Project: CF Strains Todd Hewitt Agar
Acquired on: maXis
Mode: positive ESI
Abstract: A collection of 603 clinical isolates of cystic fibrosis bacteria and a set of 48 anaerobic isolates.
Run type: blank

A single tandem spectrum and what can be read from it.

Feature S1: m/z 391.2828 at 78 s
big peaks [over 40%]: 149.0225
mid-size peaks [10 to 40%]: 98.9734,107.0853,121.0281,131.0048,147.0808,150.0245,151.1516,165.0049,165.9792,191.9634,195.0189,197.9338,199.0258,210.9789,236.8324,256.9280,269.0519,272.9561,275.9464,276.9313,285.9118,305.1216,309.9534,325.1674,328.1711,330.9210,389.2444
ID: Best ion formula, uncertain: C24H39O4+. Some main peaks are unassigned, so the spectrum may be mixed.
